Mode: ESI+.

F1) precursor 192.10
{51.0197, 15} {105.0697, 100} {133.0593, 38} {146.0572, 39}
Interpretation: Reads as inorganic or metal-containing ion. A better scan would help confirm this. (p = 0.78). Elutes at 3.2 min.

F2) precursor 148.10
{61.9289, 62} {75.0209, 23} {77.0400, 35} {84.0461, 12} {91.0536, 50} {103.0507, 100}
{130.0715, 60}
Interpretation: Reads as inorganic or metal-containing ion. A better scan would help confirm this. (p = 0.78). Elutes at 3.2 min.

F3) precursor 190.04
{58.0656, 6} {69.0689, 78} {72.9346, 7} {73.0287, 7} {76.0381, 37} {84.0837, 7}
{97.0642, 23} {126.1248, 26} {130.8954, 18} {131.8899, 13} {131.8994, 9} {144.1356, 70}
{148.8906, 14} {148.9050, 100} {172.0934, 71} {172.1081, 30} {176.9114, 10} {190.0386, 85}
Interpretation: Reads as inorganic or metal-containing ion. A better scan would help confirm this. (p = 0.78). Elutes at 3.2 min.

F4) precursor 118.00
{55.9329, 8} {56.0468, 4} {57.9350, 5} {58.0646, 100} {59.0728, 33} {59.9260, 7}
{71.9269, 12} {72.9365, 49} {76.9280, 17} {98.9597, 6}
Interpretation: Reads as inorganic or metal-containing ion. A better scan would help confirm this. (p = 0.78). Elutes at 3.2 min.

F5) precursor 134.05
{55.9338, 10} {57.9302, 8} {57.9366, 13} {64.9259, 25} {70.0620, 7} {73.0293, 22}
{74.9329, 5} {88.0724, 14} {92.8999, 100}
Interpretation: Reads as inorganic or metal-containing ion. A better scan would help confirm this. (p = 0.78). Elutes at 3.2 min.

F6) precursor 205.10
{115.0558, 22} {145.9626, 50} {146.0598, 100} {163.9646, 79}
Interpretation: Reads as inorganic or metal-containing ion. A better scan would help confirm this. (p = 0.78). Elutes at 3.2 min.

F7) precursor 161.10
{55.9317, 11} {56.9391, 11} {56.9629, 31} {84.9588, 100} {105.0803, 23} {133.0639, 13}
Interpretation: Reads as inorganic or metal-containing ion. A better scan would help confirm this. (p = 0.78). Elutes at 3.2 min.

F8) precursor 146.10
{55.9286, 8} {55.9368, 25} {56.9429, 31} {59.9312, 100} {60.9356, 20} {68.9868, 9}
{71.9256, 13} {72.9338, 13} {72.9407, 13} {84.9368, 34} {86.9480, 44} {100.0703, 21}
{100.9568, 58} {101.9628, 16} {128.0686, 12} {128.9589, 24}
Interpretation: Reads as inorganic or metal-containing ion. (p = 0.80). Elutes at 3.2 min.

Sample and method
Organism or sample type: Mus musculus
MS platform: ABI Sciex 5600 TripleTOF
Preparation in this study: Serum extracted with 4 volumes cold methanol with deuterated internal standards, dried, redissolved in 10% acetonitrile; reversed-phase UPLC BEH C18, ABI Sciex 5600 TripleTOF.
This injection: genotype: wild type; treatment: untreated control; material: serum; chromatography: Reversed phase; ACQUITY UPLC BEH C18 (100 x 2.1mm,1.7um)
Study: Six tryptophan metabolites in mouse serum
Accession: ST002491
